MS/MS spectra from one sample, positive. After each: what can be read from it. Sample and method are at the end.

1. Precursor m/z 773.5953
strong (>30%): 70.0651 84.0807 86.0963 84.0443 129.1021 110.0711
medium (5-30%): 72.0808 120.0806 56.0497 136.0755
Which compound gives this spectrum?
By mass alone: 136.0755 C8H10NO+, 129.1021 C6H13N2O+, 120.0806 C8H10N+, 110.0711 C5H8N3+, 86.0963 C5H12N+, 84.0807 C5H10N+, 84.0443 C4H6NO+, 72.0808 C4H10N+, 70.0651 C4H8N+, 56.0497 C3H6N+. Possible markers: 136.0755 (tyrosine immonium), 120.0806 (phenylalanine immonium), 110.0711 (histidine immonium). Observed at 6.2 min.

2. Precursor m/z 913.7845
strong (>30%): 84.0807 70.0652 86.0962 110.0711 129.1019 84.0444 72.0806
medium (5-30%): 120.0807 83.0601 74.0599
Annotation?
By mass alone: 129.1019 C6H13N2O+, 120.0807 C8H10N+, 110.0711 C5H8N3+, 86.0962 C5H12N+, 84.0807 C5H10N+, 84.0444 C4H6NO+, 83.0601 C4H7N2+, 74.0599 C3H8NO+, 72.0806 C4H10N+, 70.0652 C4H8N+. Possible markers: 110.0711 (histidine immonium), 86.0962 (leucine or isoleucine immonium), 84.0807 (lysine or pipecolate immonium). Observed at 6.3 min.

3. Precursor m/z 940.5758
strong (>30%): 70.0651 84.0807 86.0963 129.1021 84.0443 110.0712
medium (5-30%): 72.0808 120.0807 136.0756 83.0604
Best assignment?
By mass alone: 136.0756 C8H10NO+, 129.1021 C6H13N2O+, 120.0807 C8H10N+, 110.0712 C5H8N3+, 86.0963 C5H12N+, 84.0807 C5H10N+, 84.0443 C4H6NO+, 83.0604 C4H7N2+, 72.0808 C4H10N+, 70.0651 C4H8N+. Possible markers: 136.0756 (tyrosine immonium), 120.0807 (phenylalanine immonium), 110.0712 (histidine immonium). Observed at 6.1 min.

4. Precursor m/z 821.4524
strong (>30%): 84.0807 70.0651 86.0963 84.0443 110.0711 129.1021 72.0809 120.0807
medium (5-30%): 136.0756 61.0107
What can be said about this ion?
By mass alone: 136.0756 C8H10NO+, 129.1021 C6H13N2O+, 120.0807 C8H10N+, 110.0711 C5H8N3+, 86.0963 C5H12N+, 84.0807 C5H10N+, 84.0443 C4H6NO+, 72.0809 C4H10N+, 70.0651 C4H8N+. Possible markers: 120.0807 (phenylalanine immonium), 110.0711 (histidine immonium), 86.0963 (leucine or isoleucine immonium). Observed at 6.2 min.

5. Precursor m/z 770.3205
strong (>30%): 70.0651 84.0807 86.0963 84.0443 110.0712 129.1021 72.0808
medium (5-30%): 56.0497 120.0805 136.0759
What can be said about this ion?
By mass alone: 136.0759 C8H10NO+, 129.1021 C6H13N2O+, 120.0805 C8H10N+, 110.0712 C5H8N3+, 86.0963 C5H12N+, 84.0807 C5H10N+, 84.0443 C4H6NO+, 72.0808 C4H10N+, 70.0651 C4H8N+, 56.0497 C3H6N+. Possible markers: 120.0805 (phenylalanine immonium), 110.0712 (histidine immonium), 86.0963 (leucine or isoleucine immonium). Observed at 6.2 min.

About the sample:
Source: Mus musculus
MS platform: Q Exactive
Preparation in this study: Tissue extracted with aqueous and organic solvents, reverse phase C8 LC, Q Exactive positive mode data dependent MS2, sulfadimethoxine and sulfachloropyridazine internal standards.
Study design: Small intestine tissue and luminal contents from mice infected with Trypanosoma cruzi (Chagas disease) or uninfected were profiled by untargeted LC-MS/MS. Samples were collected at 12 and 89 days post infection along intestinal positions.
Treatment: uninfected control
Setting: duodenum
Material: small intestine tissue
Distance from anus: 50 cm
Method: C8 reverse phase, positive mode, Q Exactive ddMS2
Time: 89 days post infection
Health: healthy
Data set: Mice GIMap Small-Intestine Positive
